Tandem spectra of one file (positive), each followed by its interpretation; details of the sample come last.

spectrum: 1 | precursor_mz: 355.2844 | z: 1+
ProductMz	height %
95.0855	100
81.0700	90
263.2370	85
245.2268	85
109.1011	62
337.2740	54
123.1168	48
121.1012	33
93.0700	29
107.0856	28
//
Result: Likely formula C21H38O4 ([M+H]+, ion C21H39O4+). Estimated probability 0.95. Retention time: 303 s.
Peak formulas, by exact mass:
- 81.0700 C6H9+
- 93.0700 C7H9+
- 95.0855 C7H11+
- 107.0856 C8H11+
- 109.1011 C8H13+
- 121.1012 C9H13+
- 123.1168 C9H15+
- 245.2268 C18H29+
- 263.2370 C18H31O+
- 337.2740 C21H37O3+

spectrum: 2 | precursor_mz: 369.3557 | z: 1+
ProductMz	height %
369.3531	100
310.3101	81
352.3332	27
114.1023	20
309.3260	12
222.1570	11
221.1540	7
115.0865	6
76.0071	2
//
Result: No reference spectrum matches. No confident formula. By mass alone: 115.0865 C5H11N2O+, 114.1023 C5H12N3+. Retention time: 303 s.

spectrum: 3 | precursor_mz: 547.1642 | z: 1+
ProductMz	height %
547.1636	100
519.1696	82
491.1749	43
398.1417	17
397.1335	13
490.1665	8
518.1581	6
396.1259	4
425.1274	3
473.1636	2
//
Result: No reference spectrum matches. Tentative formulas, best first: C28H27N4O6S+ 0.26. Losses from the precursor: CO to 519.1696. Retention time: 306 s.

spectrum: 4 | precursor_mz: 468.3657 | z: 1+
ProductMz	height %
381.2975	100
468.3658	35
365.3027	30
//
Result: Tentative composition C25H51NNaO5+. This scan alone may not settle the call. Estimated probability 0.70. Retention time: 307 s.
Peak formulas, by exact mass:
- 365.3027 C21H42NaO3+
- 381.2975 C21H42NaO4+
- 468.3658 precursor

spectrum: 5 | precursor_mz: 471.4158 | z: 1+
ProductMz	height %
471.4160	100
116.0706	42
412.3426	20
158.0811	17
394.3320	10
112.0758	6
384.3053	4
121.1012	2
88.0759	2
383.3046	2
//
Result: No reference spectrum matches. Tentative formulas, best first: C27H55N2O4+ 0.77. The first would be C27H54N2O4 as [M+H]+. Assuming C27H55N2O4+: fragment formulas: 412.3426 C24H46NO4+, 394.3320 C24H44NO3+, 158.0811 C7H12NO3+, 121.1012 C9H13+, 116.0706 C5H10NO2+, 112.0758 C6H10NO+, 88.0759 C4H10NO+. Losses from the precursor: C3H9N to 412.3426. Retention time: 307 s.

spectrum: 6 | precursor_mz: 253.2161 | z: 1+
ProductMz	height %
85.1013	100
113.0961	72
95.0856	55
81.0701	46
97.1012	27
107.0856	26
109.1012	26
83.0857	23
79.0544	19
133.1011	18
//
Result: [M+H-H2O]+ of C16H30O3; best candidate, uncertain: 10-keto palmitic acid, CCCCCCC(=O)CCCCCCCCC(=O)O. Likely class: Fatty Acyls. Estimated probability 0.56. Retention time: 308 s.
Peak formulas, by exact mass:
- 79.0544 C6H7+
- 81.0701 C6H9+
- 83.0857 C6H11+
- 85.1013 C6H13+
- 95.0856 C7H11+
- 97.1012 C7H13+
- 107.0856 C8H11+
- 109.1012 C8H13+
- 113.0961 C7H13O+
- 133.1011 C10H13+
Possible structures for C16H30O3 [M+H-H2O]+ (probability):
- 56% 10-keto palmitic acid, CCCCCCC(=O)CCCCCCCCC(=O)O
- 44% something else

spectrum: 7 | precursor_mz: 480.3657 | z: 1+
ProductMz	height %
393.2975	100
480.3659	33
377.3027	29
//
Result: Tentative composition C26H51NNaO5+. This scan alone may not settle the call. Estimated probability 0.69. Retention time: 309 s.
Peak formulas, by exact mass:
- 377.3027 C22H42NaO3+
- 393.2975 C22H42NaO4+
- 480.3659 precursor

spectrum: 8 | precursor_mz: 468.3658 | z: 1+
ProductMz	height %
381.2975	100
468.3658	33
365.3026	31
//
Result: Tentative composition C25H51NNaO5+. This scan alone may not settle the call. Estimated probability 0.70. Retention time: 312 s.
Peak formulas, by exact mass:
- 365.3026 C21H42NaO3+
- 381.2975 C21H42NaO4+
- 468.3658 precursor

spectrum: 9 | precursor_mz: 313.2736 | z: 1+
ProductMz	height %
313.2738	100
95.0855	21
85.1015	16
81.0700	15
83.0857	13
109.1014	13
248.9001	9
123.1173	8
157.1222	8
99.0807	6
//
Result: A weak lead: MG 16:0, C19H38O4, [M+H-H2O]+. Estimated probability 0.70. Retention time: 313 s.
Peak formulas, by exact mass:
- 81.0700 C6H9+
- 83.0857 C6H11+
- 85.1015 C6H13+
- 95.0855 C7H11+
- 99.0807 C6H11O+
- 109.1014 C8H13+
- 123.1173 C9H15+
- 157.1222 C9H17O2+
- 313.2738 precursor

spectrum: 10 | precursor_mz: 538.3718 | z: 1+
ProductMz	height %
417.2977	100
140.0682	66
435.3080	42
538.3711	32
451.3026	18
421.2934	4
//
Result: Tentative composition C28H53NNaO7+. This scan alone may not settle the call. Estimated probability 0.75. Retention time: 315 s.
Peak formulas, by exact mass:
- 140.0682 C5H11NNaO2+
- 417.2977 C24H42NaO4+
- 435.3080 C24H44NaO5+
- 451.3026 C24H44NaO6+
- 538.3711 precursor

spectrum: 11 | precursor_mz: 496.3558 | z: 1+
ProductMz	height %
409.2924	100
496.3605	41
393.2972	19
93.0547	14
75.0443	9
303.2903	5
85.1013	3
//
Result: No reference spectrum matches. No confident formula. By mass alone: 93.0547 C3H9O3+, 75.0443 C3H7O2+. Retention time: 316 s.

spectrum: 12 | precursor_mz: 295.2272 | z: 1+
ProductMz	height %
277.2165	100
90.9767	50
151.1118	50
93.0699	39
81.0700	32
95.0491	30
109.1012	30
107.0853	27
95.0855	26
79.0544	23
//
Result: Probably FA 18:3;O, C18H30O3, as [M+H]+. Estimated probability 0.77. Retention time: 317 s.
Peak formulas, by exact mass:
- 79.0544 C6H7+
- 81.0700 C6H9+
- 93.0699 C7H9+
- 95.0491 C6H7O+
- 95.0855 C7H11+
- 107.0853 C8H11+
- 109.1012 C8H13+
- 151.1118 C10H15O+
- 277.2165 C18H29O2+

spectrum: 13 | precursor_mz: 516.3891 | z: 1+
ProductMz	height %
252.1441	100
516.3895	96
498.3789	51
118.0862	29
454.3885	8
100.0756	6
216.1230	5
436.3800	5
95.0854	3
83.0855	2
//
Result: Tentatively LDGCC 18:1, CCCCCCCCC=CCCCCCCCC(=O)OCC(O)COC(OCC[N+](C)(C)C)C(=O)[O-] or a related isomer (C28H53NO7, [M+H]+). Estimated probability 0.70. Retention time: 321 s.
Peak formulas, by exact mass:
- 100.0756 C5H10NO+
- 118.0862 C5H12NO2+
- 216.1230 C10H18NO4+
- 252.1441 C10H22NO6+
- 436.3800 C27H50NO3+
- 454.3885 C27H52NO4+
- 498.3789 C28H52NO6+
- 516.3895 precursor
Possible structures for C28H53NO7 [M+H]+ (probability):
- 28% LDGCC 18:1, CCCCCCCCC=CCCCCCCCC(=O)OCC(O)COC(OCC[N+](C)(C)C)C(=O)[O-]
- 72% something else

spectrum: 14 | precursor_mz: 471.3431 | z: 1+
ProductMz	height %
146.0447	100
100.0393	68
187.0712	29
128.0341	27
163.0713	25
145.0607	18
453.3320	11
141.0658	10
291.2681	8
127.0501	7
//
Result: Likely formula C25H46N2O6 ([M+H]+, ion C25H47N2O6+). Likely class: Carboxylic acids and derivatives. Estimated probability 0.88. Retention time: 322 s.
Peak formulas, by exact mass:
- 100.0393 C4H6NO2+
- 127.0501 C5H7N2O2+
- 128.0341 C5H6NO3+
- 141.0658 C6H9N2O2+
- 145.0607 C5H9N2O3+
- 146.0447 C5H8NO4+
- 163.0713 C5H11N2O4+
- 187.0712 C7H11N2O4+
- 291.2681 C20H35O+
- 453.3320 C25H45N2O5+

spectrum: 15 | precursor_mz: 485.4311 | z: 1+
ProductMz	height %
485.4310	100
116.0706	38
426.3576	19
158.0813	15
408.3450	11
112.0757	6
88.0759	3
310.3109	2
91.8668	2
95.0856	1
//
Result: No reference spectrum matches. Tentative formulas, best first: C28H57N2O4+ 0.82. Assuming C28H57N2O4+: assigned ions: 426.3576 C25H48NO4+, 310.3109 C20H40NO+, 158.0813 C7H12NO3+, 116.0706 C5H10NO2+, 112.0757 C6H10NO+, 88.0759 C4H10NO+. Losses from the precursor: C3H9N to 426.3576. Retention time: 326 s.

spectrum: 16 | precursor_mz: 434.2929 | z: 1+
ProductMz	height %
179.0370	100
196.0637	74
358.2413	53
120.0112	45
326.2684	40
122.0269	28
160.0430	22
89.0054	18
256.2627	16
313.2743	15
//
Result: Tentatively CCCCCCCCCCCCCCCC(=O)NC(CSCC(O)CO)C(=O)O or a related isomer (C22H43NO5S, [M+H]+). Likely class: Carboxylic acids and derivatives. Estimated probability 0.50. Retention time: 326 s.
Peak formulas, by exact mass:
- 89.0054 C3H5OS+
- 120.0112 C3H6NO2S+
- 122.0269 C3H8NO2S+
- 160.0430 C6H10NO2S+
- 179.0370 C6H11O4S+
- 196.0637 C6H14NO4S+
- 256.2627 C16H34NO+
- 313.2743 C19H37O3+
- 326.2684 C19H36NO3+
- 358.2413 C19H36NO3S+
Possible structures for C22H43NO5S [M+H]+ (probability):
- 50% CCCCCCCCCCCCCCCC(=O)NC(CSCC(O)CO)C(=O)O
- 9% CCCCCCCCCCCCCCCC(=O)NC(CSC(CO)CO)C(=O)O
- 41% something else

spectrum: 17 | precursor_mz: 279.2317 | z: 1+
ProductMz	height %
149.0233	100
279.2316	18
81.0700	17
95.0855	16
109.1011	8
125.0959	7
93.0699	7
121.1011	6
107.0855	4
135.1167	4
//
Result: Composition C18H31O2+; not identified further. Some main peaks are unassigned, so the spectrum may be mixed. Retention time: 330 s.

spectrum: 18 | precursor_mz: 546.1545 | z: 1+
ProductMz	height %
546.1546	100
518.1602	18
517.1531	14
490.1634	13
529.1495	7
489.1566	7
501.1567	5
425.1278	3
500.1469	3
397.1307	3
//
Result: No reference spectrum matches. Tentative formulas, best first: C25H28N3O9S+ 0.49. Losses from the precursor: CO to 518.1602. Retention time: 333 s.

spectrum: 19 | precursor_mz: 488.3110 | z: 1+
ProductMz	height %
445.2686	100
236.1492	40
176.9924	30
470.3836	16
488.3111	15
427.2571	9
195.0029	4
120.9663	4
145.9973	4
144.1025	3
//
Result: A weak lead: LPE O-18:1, C23H48NO6P, [M+Na]+. Estimated probability 0.58. Retention time: 340 s.
Peak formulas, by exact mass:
- 145.9973 C2H6NNaO3P+
- 176.9924 C3H7NaO5P+
- 195.0029 C3H9NaO6P+
- 427.2571 C21H41NaO5P+
- 445.2686 C21H43NaO6P+
- 488.3111 precursor

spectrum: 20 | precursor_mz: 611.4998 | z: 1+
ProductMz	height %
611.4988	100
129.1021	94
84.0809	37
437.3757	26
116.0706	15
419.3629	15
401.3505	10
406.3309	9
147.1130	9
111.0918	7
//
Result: Tentative composition C35H67N2O6+. Estimated probability 0.66. Retention time: 342 s.
Peak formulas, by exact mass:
- 84.0809 C5H10N+
- 111.0918 C6H11N2+
- 116.0706 C5H10NO2+
- 129.1021 C6H13N2O+
- 147.1130 C6H15N2O2+
- 406.3309 C25H44NO3+
- 419.3629 C26H47N2O2+
- 611.4988 precursor

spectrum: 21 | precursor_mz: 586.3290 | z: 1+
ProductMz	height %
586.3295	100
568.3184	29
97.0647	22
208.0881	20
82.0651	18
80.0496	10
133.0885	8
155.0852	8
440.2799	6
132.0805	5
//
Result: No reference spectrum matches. Tentative formulas, best first: C35H44N3O5+ 0.22. Losses from the precursor: H2O to 568.3184. By mass alone: 155.0852 C12H11+, 132.0805 C9H10N+, 97.0647 C6H9O+, 82.0651 C5H8N+, 80.0496 C5H6N+. Retention time: 348 s.

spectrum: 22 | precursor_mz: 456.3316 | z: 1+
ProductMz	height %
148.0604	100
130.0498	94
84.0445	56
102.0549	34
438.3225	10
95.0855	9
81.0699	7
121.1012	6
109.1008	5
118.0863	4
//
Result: Tentatively 2-(3-oxoicosanoylamino)pentanedioic acid, CCCCCCCCCCCCCCCCCC(=O)CC(=O)NC(CCC(=O)O)C(=O)O or a related isomer (C25H45NO6, [M+H]+). Likely class: Carboxylic acids and derivatives. Estimated probability 0.52. Retention time: 350 s.
Peak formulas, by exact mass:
- 81.0699 C6H9+
- 84.0445 C4H6NO+
- 95.0855 C7H11+
- 102.0549 C4H8NO2+
- 109.1008 C8H13+
- 118.0863 C5H12NO2+
- 121.1012 C9H13+
- 130.0498 C5H8NO3+
- 148.0604 C5H10NO4+
- 438.3225 C25H44NO5+
Possible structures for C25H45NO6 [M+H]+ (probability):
- 13% 2-(3-oxoicosanoylamino)pentanedioic acid, CCCCCCCCCCCCCCCCCC(=O)CC(=O)NC(CCC(=O)O)C(=O)O
- 87% something else

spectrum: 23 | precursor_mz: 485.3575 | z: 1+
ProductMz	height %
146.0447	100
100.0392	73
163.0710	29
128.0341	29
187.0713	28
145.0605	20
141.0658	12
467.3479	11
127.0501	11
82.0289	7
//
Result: Tentative composition C26H49N2O6+. Estimated probability 0.70. Retention time: 350 s.
Peak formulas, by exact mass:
- 82.0289 C4H4NO+
- 100.0392 C4H6NO2+
- 127.0501 C5H7N2O2+
- 128.0341 C5H6NO3+
- 141.0658 C6H9N2O2+
- 145.0605 C5H9N2O3+
- 146.0447 C5H8NO4+
- 163.0710 C5H11N2O4+
- 187.0713 C7H11N2O4+
- 467.3479 C26H47N2O5+

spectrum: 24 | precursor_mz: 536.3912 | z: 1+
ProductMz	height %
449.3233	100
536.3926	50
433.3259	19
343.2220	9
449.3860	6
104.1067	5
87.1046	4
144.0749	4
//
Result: Tentative composition C29H55NNaO6+. This scan alone may not settle the call. Estimated probability 0.73. Retention time: 351 s.
Peak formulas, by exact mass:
- 104.1067 C5H14NO+
- 449.3233 C25H46NaO5+
- 536.3926 precursor

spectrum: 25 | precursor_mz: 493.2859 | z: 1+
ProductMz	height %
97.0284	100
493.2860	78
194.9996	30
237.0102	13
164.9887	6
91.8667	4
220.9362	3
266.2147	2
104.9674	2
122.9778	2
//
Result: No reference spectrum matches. Tentative formulas, best first: C31H42O3P+ 0.23. By mass alone: 97.0284 C5H5O2+. Retention time: 352 s.

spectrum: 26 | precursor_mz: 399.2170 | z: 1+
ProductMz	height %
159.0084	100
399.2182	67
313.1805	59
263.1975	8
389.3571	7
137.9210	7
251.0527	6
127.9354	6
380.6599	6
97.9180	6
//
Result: Tentative composition C19H36NaO5S+. Estimated probability 0.71. Retention time: 353 s.
Peak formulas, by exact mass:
- 263.1975 C15H28NaO2+
- 313.1805 C15H30NaO3S+
- 399.2182 precursor

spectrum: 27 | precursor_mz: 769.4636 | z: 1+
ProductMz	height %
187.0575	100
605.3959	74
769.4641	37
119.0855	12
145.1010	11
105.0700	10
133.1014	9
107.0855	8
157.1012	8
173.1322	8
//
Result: Likely formula C46H66O8 ([M+Na]+, ion C46H66NaO8+). Likely class: Prenol lipids. Estimated probability 0.88. Retention time: 356 s.
Peak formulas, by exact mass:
- 105.0700 C8H9+
- 107.0855 C8H11+
- 119.0855 C9H11+
- 133.1014 C10H13+
- 145.1010 C11H13+
- 157.1012 C12H13+
- 173.1322 C13H17+
- 187.0575 C6H12NaO5+
- 605.3959 C40H54NaO3+
- 769.4641 precursor

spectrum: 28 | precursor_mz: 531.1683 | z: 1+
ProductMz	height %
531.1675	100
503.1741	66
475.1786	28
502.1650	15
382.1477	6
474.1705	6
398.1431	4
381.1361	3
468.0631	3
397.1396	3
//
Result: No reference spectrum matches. Tentative formulas, best first: C21H32NaO14+ 0.54. The first would be C21H32O14 as [M+Na]+. Assuming C21H32NaO14+: peaks explained: 503.1741 C20H32NaO13+, 475.1786 C19H32NaO12+, 381.1361 C13H26NaO11+. Losses from the precursor: CO to 503.1741. Retention time: 360 s.

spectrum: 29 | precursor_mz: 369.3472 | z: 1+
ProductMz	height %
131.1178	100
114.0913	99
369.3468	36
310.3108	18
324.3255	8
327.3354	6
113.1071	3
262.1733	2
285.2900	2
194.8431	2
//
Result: Tentatively CCCCCCCCCCCCCCCC(=O)NCCCCNC(C)=O or a related isomer (C22H44N2O2, [M+H]+). The candidate was generated in silico. Likely class: Carboximidic acids and derivatives. Estimated probability 0.79. Retention time: 360 s.
Peak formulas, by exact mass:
- 114.0913 C6H12NO+
- 131.1178 C6H15N2O+
- 310.3108 C20H40NO+
- 324.3255 C21H42NO+
- 369.3468 precursor
Possible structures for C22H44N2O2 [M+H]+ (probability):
- 79% CCCCCCCCCCCCCCCC(=O)NCCCCNC(C)=O (in silico)
- 21% something else

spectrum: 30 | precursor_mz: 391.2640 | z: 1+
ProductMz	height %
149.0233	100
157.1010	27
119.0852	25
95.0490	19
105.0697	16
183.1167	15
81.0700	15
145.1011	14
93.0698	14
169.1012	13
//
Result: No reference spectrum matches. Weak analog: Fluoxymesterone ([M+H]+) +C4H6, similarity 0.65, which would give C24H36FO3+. No confident formula. By mass alone: 169.1012 C13H13+, 157.1010 C12H13+, 145.1011 C11H13+, 119.0852 C9H11+, 105.0697 C8H9+, 95.0490 C6H7O+, 93.0698 C7H9+, 81.0700 C6H9+. Retention time: 362 s.

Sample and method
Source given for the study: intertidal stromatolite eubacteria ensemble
MS platform: Q Exactive
Preparation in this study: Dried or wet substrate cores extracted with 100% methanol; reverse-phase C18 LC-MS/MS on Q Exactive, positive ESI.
Time: day 2
Extract: methanol (100%)
Material: stromatolite substrate core
Core depth: top
Method: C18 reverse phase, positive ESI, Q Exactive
Setting: Middle of pool
Title: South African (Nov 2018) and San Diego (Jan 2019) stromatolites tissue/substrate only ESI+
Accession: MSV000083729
